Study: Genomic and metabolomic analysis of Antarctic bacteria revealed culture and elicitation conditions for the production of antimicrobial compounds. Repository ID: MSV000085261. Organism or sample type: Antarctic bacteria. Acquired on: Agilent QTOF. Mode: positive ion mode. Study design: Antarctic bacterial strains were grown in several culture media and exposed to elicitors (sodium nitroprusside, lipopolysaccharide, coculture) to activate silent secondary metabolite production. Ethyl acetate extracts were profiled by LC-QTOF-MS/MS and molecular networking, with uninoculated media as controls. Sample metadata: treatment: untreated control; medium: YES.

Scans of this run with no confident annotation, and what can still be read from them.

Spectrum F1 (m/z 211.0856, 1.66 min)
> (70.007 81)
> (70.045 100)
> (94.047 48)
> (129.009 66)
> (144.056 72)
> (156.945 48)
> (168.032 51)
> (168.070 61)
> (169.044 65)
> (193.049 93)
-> Ion formula probably C13H11N2O+. This scan alone may not settle the call. Some main peaks are unassigned, so the spectrum may be mixed.

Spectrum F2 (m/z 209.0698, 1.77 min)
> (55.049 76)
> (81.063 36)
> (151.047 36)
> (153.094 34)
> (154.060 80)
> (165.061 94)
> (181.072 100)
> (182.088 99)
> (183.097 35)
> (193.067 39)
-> Ion formula probably C13H9N2O+. This scan alone may not settle the call. Some main peaks are unassigned, so the spectrum may be mixed.

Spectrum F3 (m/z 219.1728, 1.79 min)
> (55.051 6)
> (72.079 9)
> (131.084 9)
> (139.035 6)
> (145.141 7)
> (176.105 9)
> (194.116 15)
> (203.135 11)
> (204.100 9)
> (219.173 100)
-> Composition C15H23O+; not identified further. This scan alone may not settle the call.

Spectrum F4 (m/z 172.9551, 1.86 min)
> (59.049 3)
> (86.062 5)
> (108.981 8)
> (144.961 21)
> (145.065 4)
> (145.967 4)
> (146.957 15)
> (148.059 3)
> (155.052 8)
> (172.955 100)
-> Ion formula probably C7H3Cl2O+. This scan alone may not settle the call.

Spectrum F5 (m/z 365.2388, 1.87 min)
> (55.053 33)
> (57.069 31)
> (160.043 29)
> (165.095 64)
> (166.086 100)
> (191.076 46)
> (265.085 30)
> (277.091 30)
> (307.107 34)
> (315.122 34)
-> Small ions: 57.069 C4H9+, 55.053 C4H7+.

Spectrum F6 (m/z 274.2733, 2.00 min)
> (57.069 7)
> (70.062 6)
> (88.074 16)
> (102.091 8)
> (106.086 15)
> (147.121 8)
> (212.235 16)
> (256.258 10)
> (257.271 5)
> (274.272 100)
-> [M+H]+ of C16H35NO2; a weak lead is Lauryldiethanolamine, CCCCCCCCCCCCN(CCO)CCO or something close to it. Likely class: Organonitrogen compounds. Confidence 0.57.
Chance of each structure: Lauryldiethanolamine, CCCCCCCCCCCCN(CCO)CCO as [M+H]+ 0.57; Palmitic acid, CCCCCCCCCCCCCCCC(=O)O as [M+NH4]+ 0.29; none of these 0.14
Peak formulas, by exact mass: m/z 274.272 C16H36NO2+ precursor; m/z 212.235 C14H30N+ loss of C2H6O2; m/z 106.086 C4H12NO2+; m/z 102.091 C5H12NO+; m/z 88.074 C4H10NO+; m/z 57.069 C4H9+

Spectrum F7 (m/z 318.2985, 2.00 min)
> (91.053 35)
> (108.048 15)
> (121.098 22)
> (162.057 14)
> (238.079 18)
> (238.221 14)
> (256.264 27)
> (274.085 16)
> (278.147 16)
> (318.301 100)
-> Ion formula probably C18H40NO3+. Some main peaks are unassigned, so the spectrum may be mixed.

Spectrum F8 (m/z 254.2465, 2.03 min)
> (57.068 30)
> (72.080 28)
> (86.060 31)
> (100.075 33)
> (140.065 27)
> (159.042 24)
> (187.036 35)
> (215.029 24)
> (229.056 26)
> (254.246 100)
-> Ion formula probably C16H32NO+. Some main peaks are unassigned, so the spectrum may be mixed.

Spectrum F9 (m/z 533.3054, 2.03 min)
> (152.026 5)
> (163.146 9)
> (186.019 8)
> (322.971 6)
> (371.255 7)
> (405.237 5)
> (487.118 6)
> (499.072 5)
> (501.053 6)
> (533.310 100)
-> Mass differences fit C6H10O5 to 371.255.

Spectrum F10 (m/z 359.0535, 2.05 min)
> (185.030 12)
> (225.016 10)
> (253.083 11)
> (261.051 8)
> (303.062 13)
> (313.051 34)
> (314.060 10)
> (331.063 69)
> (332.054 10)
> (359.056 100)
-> Ion formula probably C21H11O6+.

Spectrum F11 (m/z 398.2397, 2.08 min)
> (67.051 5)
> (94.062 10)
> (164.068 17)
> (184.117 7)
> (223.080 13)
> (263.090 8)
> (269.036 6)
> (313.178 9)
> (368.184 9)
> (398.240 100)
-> Likely formula C21H33N3O3 ([M+Na]+, ion C21H33N3NaO3+). This ion alone may not settle the call. Confidence 0.77.

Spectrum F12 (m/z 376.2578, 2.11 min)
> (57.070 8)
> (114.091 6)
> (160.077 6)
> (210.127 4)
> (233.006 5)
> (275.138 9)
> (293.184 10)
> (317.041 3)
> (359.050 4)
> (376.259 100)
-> Ion formula probably C21H34N3O3+. This scan alone may not settle the call.

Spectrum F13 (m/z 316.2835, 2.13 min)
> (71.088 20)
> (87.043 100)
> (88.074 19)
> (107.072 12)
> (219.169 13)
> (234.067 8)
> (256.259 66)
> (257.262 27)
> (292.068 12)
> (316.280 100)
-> Small ions: 88.074 C4H10NO+, 87.043 C4H7O2+.

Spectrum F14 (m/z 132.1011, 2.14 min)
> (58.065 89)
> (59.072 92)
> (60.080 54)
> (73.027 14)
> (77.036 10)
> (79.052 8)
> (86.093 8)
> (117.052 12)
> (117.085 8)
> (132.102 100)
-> Likely formula C6H13NO2 ([M+H]+, ion C6H14NO2+). Confidence 0.87.
Chance of each structure for C6H13NO2 [M+H]+: Beta-alanine betaine, C[N+](C)(C)CCC(=O)[O-] 0.54; none of these 0.46
Peak formulas, by exact mass: m/z 132.102 C6H14NO2+ precursor; m/z 73.027 C3H5O2+ loss of C3H9N; m/z 60.080 C3H10N+ loss of C3H4O2; m/z 58.065 C3H8N+ loss of C3H6O2

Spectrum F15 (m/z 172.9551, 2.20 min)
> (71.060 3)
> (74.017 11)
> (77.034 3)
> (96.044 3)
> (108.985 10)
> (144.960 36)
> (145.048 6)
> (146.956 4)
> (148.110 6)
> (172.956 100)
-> Likely inorganic or metal-containing ion. This scan alone may not settle the call. Confidence 0.78.
